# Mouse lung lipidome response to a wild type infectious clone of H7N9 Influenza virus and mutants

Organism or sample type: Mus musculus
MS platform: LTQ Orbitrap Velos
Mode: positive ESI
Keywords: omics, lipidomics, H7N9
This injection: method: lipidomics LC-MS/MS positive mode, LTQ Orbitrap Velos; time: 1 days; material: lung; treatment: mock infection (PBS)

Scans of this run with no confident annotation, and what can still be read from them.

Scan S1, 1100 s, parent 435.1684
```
{98.984, 96} H4O4P+
{117.010, 100}
{147.020, 53} C5H8O3P+
{165.031, 249} C5H10O4P+
{183.041, 683}
{229.002, 1000} C5H11O6P2+
{379.107, 90} C15H25O7P2+ (C4H8 lost)
{435.168, 67} C19H33O7P2+ precursor
```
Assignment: Ion C19H33O7P2+, likely [M+H]+ of C19H32O7P2; structure open. Estimated probability 0.81.
Ranked candidates for C19H32O7P2 [M+H]+: CC(C)(C)c1ccc(OP2OCC(CO)(COP(O)O)CO2)c(C(C)(C)C)c1 (in silico) (18%); none of these (82%)

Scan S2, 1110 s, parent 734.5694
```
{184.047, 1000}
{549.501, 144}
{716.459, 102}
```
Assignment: Unknown.

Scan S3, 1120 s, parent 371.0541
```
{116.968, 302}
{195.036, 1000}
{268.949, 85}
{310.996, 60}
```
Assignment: Likely metal adduct ion. Estimated probability 0.78.

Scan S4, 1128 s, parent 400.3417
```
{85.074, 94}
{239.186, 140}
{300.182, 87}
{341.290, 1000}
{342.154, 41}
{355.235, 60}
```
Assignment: Ion formula probably C23H46NO4+. This scan alone may not settle the call.

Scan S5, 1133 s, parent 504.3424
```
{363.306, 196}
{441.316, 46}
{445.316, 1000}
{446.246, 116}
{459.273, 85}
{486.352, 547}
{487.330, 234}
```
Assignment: Ion formula probably C26H51NO6P+. This scan alone may not settle the call.

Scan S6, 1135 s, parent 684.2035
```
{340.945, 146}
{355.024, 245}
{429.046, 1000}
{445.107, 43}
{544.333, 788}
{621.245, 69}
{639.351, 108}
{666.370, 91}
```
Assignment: Likely siloxane background ion. This scan alone may not settle the call. Estimated probability 0.93.

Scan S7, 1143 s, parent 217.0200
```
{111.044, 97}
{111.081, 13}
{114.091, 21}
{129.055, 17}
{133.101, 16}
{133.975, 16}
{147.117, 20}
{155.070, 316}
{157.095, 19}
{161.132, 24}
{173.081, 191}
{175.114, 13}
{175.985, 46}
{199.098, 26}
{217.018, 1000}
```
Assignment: Unknown.

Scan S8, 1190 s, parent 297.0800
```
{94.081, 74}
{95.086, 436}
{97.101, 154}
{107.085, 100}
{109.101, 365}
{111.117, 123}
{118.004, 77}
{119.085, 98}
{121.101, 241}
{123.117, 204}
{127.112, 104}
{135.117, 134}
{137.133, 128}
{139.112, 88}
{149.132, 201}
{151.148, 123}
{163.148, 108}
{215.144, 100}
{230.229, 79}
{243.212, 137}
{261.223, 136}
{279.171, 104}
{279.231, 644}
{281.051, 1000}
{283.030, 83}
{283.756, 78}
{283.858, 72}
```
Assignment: By mass alone: 139.112 C9H15O+, 135.117 C10H15+, 127.112 C8H15O+, 123.117 C9H15+, 121.101 C9H13+, 119.085 C9H11+, 111.117 C8H15+, 109.101 C8H13+, 107.085 C8H11+, 97.101 C7H13+, 95.086 C7H11+.

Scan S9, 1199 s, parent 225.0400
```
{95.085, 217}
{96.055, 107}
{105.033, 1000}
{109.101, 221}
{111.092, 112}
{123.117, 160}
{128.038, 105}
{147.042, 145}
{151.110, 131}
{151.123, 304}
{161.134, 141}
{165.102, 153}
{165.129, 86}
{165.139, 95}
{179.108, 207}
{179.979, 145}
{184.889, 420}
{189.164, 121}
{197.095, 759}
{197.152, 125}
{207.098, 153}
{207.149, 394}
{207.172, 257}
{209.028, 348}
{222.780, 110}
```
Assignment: Unknown.

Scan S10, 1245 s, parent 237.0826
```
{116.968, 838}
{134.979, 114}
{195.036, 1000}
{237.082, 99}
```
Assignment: Likely calcium adduct ion: CaC8H21O3S+. Estimated probability 0.93.

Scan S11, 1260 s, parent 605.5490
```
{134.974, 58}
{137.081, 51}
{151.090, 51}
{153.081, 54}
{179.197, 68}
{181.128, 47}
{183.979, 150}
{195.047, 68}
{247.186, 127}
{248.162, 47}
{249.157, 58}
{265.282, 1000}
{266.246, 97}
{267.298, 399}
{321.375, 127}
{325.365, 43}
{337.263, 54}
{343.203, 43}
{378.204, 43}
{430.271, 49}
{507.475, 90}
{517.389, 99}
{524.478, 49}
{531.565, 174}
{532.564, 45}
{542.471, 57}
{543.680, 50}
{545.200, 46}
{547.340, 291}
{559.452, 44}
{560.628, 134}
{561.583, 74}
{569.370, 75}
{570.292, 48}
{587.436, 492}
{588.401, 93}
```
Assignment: Ion formula C39H73O4+; adduct and structure open. This scan alone may not settle the call.

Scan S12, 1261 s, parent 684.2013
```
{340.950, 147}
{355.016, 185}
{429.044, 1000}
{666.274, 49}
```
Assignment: Likely siloxane background ion. This scan alone may not settle the call. Estimated probability 0.93.

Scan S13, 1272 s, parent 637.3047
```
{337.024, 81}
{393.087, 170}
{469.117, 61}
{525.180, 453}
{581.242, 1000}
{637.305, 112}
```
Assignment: Losses from the precursor: C4H8 to 581.242. Tentative formulas, best first: C29H49O15+ (92% of fragment height). Top candidate: [M+H]+ of C29H48O15. Under C29H49O15+: main product ions: 581.242 C25H41O15+, 525.180 C21H33O15+, 469.117 C17H25O15+, 393.087 C11H21O15+, 337.024 C7H13O15+.

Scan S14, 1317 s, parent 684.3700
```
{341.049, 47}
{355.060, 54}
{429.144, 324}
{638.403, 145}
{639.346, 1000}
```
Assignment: Likely siloxane background ion. This scan alone may not settle the call. Estimated probability 0.93.

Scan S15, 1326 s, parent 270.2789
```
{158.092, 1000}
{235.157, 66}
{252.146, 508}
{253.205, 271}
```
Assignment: Ion formula probably C17H36NO+. Much of the strong signal is not assigned to this ion.

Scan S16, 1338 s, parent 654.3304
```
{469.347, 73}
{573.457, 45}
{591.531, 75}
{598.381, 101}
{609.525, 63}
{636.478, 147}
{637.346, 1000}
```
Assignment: Ion formula probably C33H54NO8P2+. This ion alone may not settle the call. Much of the strong signal is not assigned to this ion.
